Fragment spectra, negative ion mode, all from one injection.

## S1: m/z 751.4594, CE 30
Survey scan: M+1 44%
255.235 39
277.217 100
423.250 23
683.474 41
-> Tentatively CCC=CCC=CCC=CCCCCCCCC(=O)OCC(COP(=O)(O)OC)OC(=O)CCCCCCCC=CCC=CCC=CCC or a related isomer (C40H67O8P, [M+HCOO]-). This ion alone may not settle the call. It comes off at 11.0 min.
Peak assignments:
- 277.217 C18H29O2-
- 423.250 C20H40O7P-

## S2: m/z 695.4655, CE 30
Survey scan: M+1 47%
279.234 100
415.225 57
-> Ion formula C39H68O8P-; adduct and structure open. It comes off at 10.7 min.
Peak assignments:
- 279.234 C18H31O2-
- 415.225 C21H36O6P-

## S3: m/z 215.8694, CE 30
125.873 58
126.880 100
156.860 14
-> Reads as inorganic or metal-containing ion. A better scan would help confirm this. It comes off at 11.5 min.

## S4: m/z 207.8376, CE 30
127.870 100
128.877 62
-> Reads as inorganic or metal-containing ion. A better scan would help confirm this. It comes off at 11.5 min.

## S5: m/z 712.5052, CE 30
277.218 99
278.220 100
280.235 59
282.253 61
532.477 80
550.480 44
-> Tentative composition C40H72O8P-. The selected precursor is its M+1 isotope peak. The spectrum may be mixed. It comes off at 10.7 min.

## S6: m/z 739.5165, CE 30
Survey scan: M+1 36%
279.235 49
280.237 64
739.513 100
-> Tentative composition C41H73NO8P-. The selected precursor is its M+1 isotope peak. It comes off at 11.0 min.

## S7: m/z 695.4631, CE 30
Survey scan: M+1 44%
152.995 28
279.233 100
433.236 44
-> Tentatively the lipid PA 36:4 (C39H69O8P, [M-H]-). A better scan would help confirm this. It comes off at 10.1 min.
Peak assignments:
- 152.995 C3H6O5P-
- 279.233 C18H31O2-
- 433.236 C21H38O7P-

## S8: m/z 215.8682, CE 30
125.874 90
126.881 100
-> Reads as inorganic or metal-containing ion. It comes off at 11.5 min.

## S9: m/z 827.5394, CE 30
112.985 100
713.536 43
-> Tentative composition C50H77NaO6P-. This ion alone may not settle the call. It comes off at 10.5 min.

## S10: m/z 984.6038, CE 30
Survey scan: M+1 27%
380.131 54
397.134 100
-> C55H86NO14-; most likely C55H87NO14 as [M-H]-. No structure assigned. A better scan would help confirm this. It comes off at 11.1 min.
Peak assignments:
- 380.131 C15H24O11-•
- 397.134 C15H25O12-
Ranked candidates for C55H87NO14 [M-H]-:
- Umirolimus, CCOCCOC1CCC(CC(C)C2CC(=O)C(C)C=C(C)C(O)C(OC)C(=O)C(C)CC(C)C=CC=CC=C(C)C(OC)CC3CCC(C)C(O)(O3)C(=O)C(=O)N3CCCCC3C(=O)O2)CC1OC: 0.26
- none of these: 0.74

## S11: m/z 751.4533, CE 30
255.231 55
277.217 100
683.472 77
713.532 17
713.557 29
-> Tentative composition C39H69NaO10P-. This ion alone may not settle the call. It comes off at 10.7 min.

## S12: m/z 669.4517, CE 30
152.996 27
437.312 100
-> Ion formula C37H66O8P-; adduct and structure open. A better scan would help confirm this. It comes off at 10.8 min.

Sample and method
Species: Ipomoea batatas
MS platform: Shimadzu LCMS-9030
Run details: extract: 80% methanol; material: leaves; method: reversed-phase C18, negative mode, Shimadzu LCMS-9030 qTOF; strain: Atacama; sample source: leaves Biological Replication
Dataset: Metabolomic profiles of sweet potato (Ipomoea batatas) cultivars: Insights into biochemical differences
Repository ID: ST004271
